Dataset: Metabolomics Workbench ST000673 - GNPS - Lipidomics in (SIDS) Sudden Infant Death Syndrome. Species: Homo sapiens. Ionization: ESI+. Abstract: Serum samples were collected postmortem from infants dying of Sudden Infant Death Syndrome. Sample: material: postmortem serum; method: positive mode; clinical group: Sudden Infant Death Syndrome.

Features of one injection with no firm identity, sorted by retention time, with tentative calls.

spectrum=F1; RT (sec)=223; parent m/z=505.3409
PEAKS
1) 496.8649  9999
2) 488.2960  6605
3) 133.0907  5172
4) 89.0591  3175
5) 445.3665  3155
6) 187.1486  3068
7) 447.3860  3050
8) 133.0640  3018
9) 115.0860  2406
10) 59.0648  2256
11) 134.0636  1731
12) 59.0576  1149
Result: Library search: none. No confident formula. Low-mass fragments fit 115.0860 C5H11N2O+, 89.0591 C4H9O2+.

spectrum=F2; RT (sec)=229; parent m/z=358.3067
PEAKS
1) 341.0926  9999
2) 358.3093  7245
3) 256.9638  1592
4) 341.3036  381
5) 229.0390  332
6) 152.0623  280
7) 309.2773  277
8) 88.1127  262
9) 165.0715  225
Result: Best ion formula, uncertain: C22H41NNaO+. Another ion of the same compound would help confirm this. Some main peaks are unassigned, so the spectrum may be mixed.

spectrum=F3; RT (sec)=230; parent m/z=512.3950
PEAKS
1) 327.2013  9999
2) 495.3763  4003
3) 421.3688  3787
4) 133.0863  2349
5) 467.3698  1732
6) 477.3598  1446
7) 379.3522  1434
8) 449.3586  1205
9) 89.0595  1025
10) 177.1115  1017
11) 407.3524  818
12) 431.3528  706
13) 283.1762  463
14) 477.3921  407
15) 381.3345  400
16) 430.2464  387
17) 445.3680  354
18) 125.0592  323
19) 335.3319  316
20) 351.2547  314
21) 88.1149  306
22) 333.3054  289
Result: Ion formula C29H54NO6+; adduct and structure open. This scan alone may not settle the call.

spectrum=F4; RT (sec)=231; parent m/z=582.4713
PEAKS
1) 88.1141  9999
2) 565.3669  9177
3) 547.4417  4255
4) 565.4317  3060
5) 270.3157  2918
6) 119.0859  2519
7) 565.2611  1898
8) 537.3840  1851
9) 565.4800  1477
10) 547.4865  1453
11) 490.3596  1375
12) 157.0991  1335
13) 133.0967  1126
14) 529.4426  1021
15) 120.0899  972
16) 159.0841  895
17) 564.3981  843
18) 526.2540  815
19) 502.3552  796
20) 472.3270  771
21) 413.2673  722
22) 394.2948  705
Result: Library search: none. No confident formula. Low-mass fragments fit 133.0967 C5H13N2O2+, 119.0859 C9H11+.

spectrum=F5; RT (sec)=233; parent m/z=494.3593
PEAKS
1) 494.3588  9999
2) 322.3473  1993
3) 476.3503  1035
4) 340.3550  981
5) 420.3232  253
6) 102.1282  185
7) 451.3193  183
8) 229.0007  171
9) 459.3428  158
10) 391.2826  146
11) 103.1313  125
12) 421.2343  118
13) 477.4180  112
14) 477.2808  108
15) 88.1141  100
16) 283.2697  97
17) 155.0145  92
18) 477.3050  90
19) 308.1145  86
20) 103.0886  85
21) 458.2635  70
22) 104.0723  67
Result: A weak lead: LPE O-20:1, C25H52NO6P, [M+H]+. This scan alone may not settle the call.
Peaks:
- 494.3588 C25H53NO6P+ (precursor)
- 476.3503 C25H51NO5P+ (H2O lost)
- 451.3193 C23H48O6P+ (C2H5N lost)
- 420.3232 C22H47NO4P+ (C3H6O2 lost)
- 322.3473 C22H44N+
- 102.1282 C6H16N+

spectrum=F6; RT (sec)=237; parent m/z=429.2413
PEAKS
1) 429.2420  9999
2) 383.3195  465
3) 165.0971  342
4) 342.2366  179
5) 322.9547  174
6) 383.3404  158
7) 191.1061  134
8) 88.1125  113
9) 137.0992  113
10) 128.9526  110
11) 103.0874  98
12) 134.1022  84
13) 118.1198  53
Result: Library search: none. No confident formula. Low-mass fragments fit 103.0874 C4H11N2O+, 88.1125 C5H14N+.

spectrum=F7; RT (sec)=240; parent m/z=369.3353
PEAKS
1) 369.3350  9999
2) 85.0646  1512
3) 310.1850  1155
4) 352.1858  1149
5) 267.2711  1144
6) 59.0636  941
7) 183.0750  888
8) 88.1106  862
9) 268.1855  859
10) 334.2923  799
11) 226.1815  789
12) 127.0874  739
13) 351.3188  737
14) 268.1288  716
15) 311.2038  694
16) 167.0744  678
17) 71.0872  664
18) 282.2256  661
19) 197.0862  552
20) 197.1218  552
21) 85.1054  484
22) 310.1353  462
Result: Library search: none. No confident formula. Low-mass fragments fit 127.0874 C6H11N2O+.

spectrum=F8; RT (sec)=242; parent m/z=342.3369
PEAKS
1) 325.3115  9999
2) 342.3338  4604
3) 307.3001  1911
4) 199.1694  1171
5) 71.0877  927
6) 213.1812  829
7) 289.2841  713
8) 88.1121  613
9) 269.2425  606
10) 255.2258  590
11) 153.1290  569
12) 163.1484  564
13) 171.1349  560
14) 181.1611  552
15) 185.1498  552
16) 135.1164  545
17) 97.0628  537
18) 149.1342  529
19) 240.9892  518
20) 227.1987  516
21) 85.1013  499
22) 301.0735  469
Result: Ion formula C21H44NO2+; adduct and structure open. This scan alone may not settle the call.
Chance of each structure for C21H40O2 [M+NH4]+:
- 10-[(1R,2S)-2-octylcyclopropyl]decanoic acid, CCCCCCCCC1CC1CCCCCCCCCC(=O)O (0.24)
- CCCCCCC1CC1CCCCCCCCCCCC(=O)O (in silico) (0.05)
- none of these (0.71)
Peaks:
- 342.3338 C21H44NO2+ (precursor)
- 325.3115 C21H41O2+ (NH3 lost)
- 307.3001 C21H39O+ (H2O + NH3 lost)
- 199.1694 C12H23O2+
- 163.1484 C12H19+
- 135.1164 C10H15+
- 85.1013 C6H13+

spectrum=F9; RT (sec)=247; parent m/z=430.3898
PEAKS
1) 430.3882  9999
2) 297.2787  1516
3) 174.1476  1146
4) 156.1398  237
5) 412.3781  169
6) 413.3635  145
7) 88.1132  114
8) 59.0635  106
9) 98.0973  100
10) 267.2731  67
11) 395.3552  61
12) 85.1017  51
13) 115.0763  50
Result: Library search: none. No confident formula. Losses from the precursor: H2O to 412.3781. Low-mass fragments fit 98.0973 C6H12N+.

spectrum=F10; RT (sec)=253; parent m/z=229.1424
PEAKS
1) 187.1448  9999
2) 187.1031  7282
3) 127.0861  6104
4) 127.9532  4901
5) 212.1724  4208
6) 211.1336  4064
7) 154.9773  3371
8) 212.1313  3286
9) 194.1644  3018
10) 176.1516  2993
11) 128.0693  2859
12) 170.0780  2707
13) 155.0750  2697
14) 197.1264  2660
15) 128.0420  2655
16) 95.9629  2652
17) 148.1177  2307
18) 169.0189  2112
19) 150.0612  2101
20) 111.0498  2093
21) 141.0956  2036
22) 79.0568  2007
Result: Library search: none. No confident formula.

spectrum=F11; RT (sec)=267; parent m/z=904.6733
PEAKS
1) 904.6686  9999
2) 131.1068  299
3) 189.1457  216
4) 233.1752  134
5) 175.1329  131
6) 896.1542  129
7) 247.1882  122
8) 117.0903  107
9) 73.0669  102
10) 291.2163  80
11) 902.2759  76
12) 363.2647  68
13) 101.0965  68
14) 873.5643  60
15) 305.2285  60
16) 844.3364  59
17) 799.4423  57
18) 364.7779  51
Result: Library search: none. No confident formula. Low-mass fragments fit 131.1068 C7H15O2+, 101.0965 C6H13O+.

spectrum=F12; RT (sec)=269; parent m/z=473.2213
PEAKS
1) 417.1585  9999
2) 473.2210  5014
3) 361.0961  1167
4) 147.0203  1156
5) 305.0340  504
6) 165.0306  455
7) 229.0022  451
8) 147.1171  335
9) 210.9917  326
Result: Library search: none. Tentative formulas, best first: C23H39O6P2+ 0.40. Losses from the precursor: C4H8 to 417.1585.

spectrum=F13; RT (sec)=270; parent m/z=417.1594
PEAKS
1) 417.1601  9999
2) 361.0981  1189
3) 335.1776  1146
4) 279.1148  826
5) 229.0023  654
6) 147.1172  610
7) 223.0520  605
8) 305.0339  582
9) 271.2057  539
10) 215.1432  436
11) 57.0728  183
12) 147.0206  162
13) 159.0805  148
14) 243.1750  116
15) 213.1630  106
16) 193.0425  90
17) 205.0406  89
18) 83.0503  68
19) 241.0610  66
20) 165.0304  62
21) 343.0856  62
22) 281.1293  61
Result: Tentatively CC(C)(C)c1ccc(OP2OCC3(COP(O)OC3)CO2)c(C(C)(C)C)c1 (C19H30O6P2, [M+H]+).
Chance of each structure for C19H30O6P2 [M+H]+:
- CC(C)(C)c1ccc(OP2OCC3(COP(O)OC3)CO2)c(C(C)(C)C)c1 (0.60)
- none of these (0.40)
Peaks:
- 417.1601 C19H31O6P2+ (precursor)
- 361.0981 C15H23O6P2+ (C4H8 lost)
- 343.0856 C15H21O5P2+ (C4H10O lost)
- 335.1776 C19H28O3P+ (H3O3P lost)
- 305.0339 C11H15O6P2+
- 281.1293 C15H22O3P+
- 279.1148 C15H20O3P+
- 243.1750 C17H23O+
- 229.0023 C5H11O6P2+
- 223.0520 C11H12O3P+
- 215.1432 C15H19O+
- 213.1630 C16H21+
- 159.0805 C11H11O+
- 147.1172 C11H15+
- 147.0206 C5H8O3P+

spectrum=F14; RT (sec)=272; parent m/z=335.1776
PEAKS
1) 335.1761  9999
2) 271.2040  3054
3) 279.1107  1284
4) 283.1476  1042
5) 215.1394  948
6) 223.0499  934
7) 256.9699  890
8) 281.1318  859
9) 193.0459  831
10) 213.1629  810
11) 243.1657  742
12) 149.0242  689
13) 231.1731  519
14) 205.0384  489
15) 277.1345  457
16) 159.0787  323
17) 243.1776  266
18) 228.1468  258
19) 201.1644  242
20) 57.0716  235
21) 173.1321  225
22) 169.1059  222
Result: Best ion formula, uncertain: C19H28O3P+. Possibly formed in the source.

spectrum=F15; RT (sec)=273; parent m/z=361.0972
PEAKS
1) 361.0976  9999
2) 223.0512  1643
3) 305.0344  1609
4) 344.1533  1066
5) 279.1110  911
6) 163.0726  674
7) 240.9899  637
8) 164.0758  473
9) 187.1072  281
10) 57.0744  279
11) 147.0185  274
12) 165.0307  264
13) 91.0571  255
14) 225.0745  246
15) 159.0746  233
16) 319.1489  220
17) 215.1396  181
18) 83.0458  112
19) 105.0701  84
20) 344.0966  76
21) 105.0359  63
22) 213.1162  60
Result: Best ion formula, uncertain: C15H23O6P2+. Possibly formed in the source.

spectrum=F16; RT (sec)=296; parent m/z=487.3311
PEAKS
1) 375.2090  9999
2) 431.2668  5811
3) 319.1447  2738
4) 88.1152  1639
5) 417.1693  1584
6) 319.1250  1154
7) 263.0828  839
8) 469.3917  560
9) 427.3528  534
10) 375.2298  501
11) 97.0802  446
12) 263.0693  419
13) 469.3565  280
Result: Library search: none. Tentative formulas, best first: C32H43N2O2+ 0.09. Losses from the precursor: C4H8 to 431.2668.

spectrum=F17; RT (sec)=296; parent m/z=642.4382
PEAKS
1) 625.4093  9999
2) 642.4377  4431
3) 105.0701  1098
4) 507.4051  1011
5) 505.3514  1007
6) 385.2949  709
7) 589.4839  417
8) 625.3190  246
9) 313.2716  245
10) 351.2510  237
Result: Best ion formula, uncertain: C38H60NO7+.
Chance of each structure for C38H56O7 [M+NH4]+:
- CCCCCCCCCCCCCCCC(=O)OCC(O)C1OC(c2ccc(C)cc2)OC2COC(c3ccc(C)cc3)OC21 (in silico) (0.10)
- none of these (0.90)
Peaks:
- 642.4377 C38H60NO7+ (precursor)
- 625.4093 C38H57O7+ (NH3 lost)
- 507.4051 C31H55O5+
- 505.3514 C30H49O6+
- 385.2949 C22H41O5+
- 105.0701 C8H9+

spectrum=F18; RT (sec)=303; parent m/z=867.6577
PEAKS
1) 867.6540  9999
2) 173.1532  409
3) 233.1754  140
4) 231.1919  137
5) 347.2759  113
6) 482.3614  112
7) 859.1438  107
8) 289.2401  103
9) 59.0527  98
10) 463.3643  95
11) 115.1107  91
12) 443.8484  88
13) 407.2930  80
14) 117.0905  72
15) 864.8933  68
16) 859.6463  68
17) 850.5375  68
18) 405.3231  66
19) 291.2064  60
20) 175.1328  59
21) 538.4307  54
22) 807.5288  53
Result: Best ion formula, uncertain: C49H92N2O8P+.
Peaks:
- 867.6540 C49H92N2O8P+ (precursor)
- 482.3614 C24H53NO6P+
- 291.2064 C17H27N2O2+
- 233.1754 C12H25O4+
- 175.1328 C9H19O3+
- 173.1532 C10H21O2+
- 117.0905 C6H13O2+

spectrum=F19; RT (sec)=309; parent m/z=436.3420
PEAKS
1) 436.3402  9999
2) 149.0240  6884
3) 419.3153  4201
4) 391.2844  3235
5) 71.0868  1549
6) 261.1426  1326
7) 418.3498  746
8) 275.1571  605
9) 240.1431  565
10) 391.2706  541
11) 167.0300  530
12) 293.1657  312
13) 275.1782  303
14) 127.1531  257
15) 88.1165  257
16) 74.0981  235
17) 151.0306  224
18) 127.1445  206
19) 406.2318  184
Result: Ion C26H46NO4+, likely [M+NH4]+ of C26H42O4; structure open. Class: Benzene and substituted derivatives. This scan alone may not settle the call.
Peaks:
- 436.3402 C26H46NO4+ (precursor)
- 419.3153 C26H43O4+ (NH3 lost)
- 391.2844 C24H39O4+ (C2H7N lost)
- 149.0240 C8H5O3+

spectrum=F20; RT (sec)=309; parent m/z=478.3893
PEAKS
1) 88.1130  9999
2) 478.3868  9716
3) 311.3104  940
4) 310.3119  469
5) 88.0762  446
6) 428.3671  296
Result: Best ion formula, uncertain: C29H52NO4+.
Peaks:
- 478.3868 C29H52NO4+ (precursor)
- 310.3119 C20H40NO+
- 88.1130 C5H14N+
- 88.0762 C4H10NO+

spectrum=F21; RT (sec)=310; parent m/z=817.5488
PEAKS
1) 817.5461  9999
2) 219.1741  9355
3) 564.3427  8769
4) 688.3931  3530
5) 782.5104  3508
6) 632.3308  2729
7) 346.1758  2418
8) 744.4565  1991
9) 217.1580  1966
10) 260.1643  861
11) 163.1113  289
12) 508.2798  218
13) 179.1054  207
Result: Ion C48H73N4O7+, likely [M+NH4]+ of C48H69N3O7; structure open. Class: Benzene and substituted derivatives.
Chance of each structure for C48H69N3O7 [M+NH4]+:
- CC(C)(C)c1cc(Cn2c(=O)n(Cc3cc(C(C)(C)C)c(O)c(C(C)(C)C)c3)c(=O)n(C(O)c3cc(C(C)(C)C)c(O)c(C(C)(C)C)c3)c2=O)cc(C(C)(C)C)c1O (in silico) (0.12)
- CC(C)(C)c1cc(Cn2c(=O)n(Cc3cc(C(C)(C)C)c(O)c(C(C)(C)C)c3)c(=O)n(Cc3cc(C(C)(C)C)c(O)c(C(C)(C)CO)c3)c2=O)cc(C(C)(C)C)c1O (in silico) (0.04)
- none of these (0.84)
Peaks:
- 817.5461 C48H73N4O7+ (precursor)
- 782.5104 C48H68N3O6+ (H2O + NH3 lost)
- 744.4565 C44H62N3O7+ (C4H11N lost)
- 688.3931 C40H54N3O7+
- 632.3308 C36H46N3O7+
- 564.3427 C33H46N3O5+
- 346.1758 C18H24N3O4+
- 260.1643 C16H22NO2+
- 219.1741 C15H23O+
- 217.1580 C15H21O+

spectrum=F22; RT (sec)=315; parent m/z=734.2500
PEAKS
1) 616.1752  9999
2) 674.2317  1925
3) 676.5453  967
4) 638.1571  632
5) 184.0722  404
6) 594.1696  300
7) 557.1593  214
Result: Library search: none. Tentative formulas, best first: C31H44NO19+ 0.37. Losses from the precursor: C2H4O2 to 674.2317.
